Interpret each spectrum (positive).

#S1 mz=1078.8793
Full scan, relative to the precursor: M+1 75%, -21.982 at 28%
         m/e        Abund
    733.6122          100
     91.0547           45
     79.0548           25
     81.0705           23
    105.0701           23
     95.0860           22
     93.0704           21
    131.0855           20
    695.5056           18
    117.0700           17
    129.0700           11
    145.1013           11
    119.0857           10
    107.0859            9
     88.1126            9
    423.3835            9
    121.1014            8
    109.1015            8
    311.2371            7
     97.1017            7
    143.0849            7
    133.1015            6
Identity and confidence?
Ion formula probably C71H116NO6+. Estimated probability 0.74. tR 977 s. Collision energy 40.
Annotated peaks: 79.0548: C6H7+; 81.0705: C6H9+; 91.0547: C7H7+; 93.0704: C7H9+; 95.0860: C7H11+; 97.1017: C7H13+; 105.0701: C8H9+; 107.0859: C8H11+; 109.1015: C8H13+; 117.0700: C9H9+; 119.0857: C9H11+; 121.1014: C9H13+; 129.0700: C10H9+; 131.0855: C10H11+; 133.1015: C10H13+; 145.1013: C11H13+; 311.2371: C22H31O+; 423.3835: C27H51O3+; 695.5056: C47H67O4+; 733.6122: C49H81O4+

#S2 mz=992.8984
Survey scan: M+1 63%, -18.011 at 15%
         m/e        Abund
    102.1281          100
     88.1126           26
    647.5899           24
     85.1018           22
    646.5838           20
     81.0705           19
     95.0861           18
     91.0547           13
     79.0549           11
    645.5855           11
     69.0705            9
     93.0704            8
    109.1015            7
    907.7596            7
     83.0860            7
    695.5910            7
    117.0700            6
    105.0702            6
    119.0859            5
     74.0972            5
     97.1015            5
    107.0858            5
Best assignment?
Ion formula probably C65H118NO5+. This ion alone may not settle the call. Estimated probability 0.84. tR 980 s. Collision energy 40.
Annotated peaks: 69.0705: C5H9+; 74.0972: C4H12N+; 79.0549: C6H7+; 81.0705: C6H9+; 83.0860: C6H11+; 85.1018: C6H13+; 88.1126: C5H14N+; 91.0547: C7H7+; 93.0704: C7H9+; 95.0861: C7H11+; 97.1015: C7H13+; 102.1281: C6H16N+; 105.0702: C8H9+; 107.0858: C8H11+; 109.1015: C8H13+; 117.0700: C9H9+; 119.0859: C9H11+; 645.5855: C42H77O4+; 647.5899: C41H77NO4+•

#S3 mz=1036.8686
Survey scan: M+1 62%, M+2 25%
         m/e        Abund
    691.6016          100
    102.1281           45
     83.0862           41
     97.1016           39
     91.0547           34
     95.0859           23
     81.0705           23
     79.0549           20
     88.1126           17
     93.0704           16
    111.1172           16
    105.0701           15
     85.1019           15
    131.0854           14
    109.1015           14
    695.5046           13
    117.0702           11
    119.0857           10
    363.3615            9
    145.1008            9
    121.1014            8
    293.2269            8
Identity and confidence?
Ion formula probably C64H119KNO6+. This ion alone may not settle the call. Estimated probability 0.79. tR 984 s. Collision energy 40.
Annotated peaks: 79.0549: C6H7+; 81.0705: C6H9+; 83.0862: C6H11+; 85.1019: C6H13+; 88.1126: C5H14N+; 91.0547: C7H7+; 93.0704: C7H9+; 95.0859: C7H11+; 97.1016: C7H13+; 102.1281: C6H16N+; 105.0701: C8H9+; 109.1015: C8H13+; 111.1172: C8H15+; 117.0702: C9H9+; 119.0857: C9H11+; 121.1014: C9H13+; 131.0854: C10H11+; 145.1008: C11H13+; 293.2269: C22H29+; 363.3615: C25H47O+; 691.6016: C42H84KO4+; 695.5046: C42H72KO5+

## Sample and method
Sample origin: Mus musculus
MS platform: Thermo Q Exactive Plus Orbitrap
Method: positive ion mode, reversed phase C18
Genotype: Fgf21 floxed control (wild type)
Time: 3 days post-surgery
Treatment: sham surgery (control)
Material: heart
Run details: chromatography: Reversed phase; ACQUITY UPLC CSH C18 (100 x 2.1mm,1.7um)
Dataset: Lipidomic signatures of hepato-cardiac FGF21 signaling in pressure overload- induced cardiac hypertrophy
